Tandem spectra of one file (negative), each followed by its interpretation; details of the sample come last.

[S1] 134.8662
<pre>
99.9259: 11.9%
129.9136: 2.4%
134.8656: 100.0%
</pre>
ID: Likely inorganic or metal-containing ion. A better scan would help confirm this. The spectrum may be mixed. tR 403 s. Energy setting: 77.

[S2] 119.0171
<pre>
49.9717: 9.8%
60.9752: 20.0% "CHOS- (C3H6O lost)"
76.9702: 77.6% "CHO2S- (C3H6 lost)"
119.0172: 100.0% "C4H7O2S- precursor"
</pre>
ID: Tentative composition C4H7O2S-. A better scan would help confirm this. tR 404 s. Energy setting: 77.

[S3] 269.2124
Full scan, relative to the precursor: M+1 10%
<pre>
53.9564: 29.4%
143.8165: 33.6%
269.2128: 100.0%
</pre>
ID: Tentative composition C16H29O3-. A better scan would help confirm this. tR 404 s. Energy setting: 77.

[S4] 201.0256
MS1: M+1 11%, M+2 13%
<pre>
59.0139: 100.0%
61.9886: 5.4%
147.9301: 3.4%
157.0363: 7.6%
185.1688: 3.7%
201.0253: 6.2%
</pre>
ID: Tentative formulas, best first: C5H13O4S2- 0.09. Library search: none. tR 404 s. Energy setting: 77.

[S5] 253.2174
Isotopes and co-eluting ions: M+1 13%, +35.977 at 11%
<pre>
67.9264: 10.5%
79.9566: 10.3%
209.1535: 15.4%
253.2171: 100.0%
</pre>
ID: The ion is C16H29O2-. tR 406 s. Energy setting: 77.

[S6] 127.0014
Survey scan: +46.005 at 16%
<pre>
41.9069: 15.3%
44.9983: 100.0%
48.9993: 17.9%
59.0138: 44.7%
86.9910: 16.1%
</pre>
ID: Reads as salt cluster ion (C3H4O4Na-). A better scan would help confirm this. tR 406 s. Energy setting: 77.

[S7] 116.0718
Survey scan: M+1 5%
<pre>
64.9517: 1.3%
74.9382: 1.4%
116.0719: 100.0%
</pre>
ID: The ion is C5H10NO2-. A better scan would help confirm this. tR 406 s. Energy setting: 77.

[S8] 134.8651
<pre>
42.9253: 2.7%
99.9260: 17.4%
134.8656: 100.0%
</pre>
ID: Likely inorganic or metal-containing ion. A better scan would help confirm this. The spectrum may be mixed. tR 407 s. Energy setting: 77.

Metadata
Instrument: Thermo Orbitrap Exploris 240
Run type: pooled QC
Sample metadata: material: Bacterial cells
Study: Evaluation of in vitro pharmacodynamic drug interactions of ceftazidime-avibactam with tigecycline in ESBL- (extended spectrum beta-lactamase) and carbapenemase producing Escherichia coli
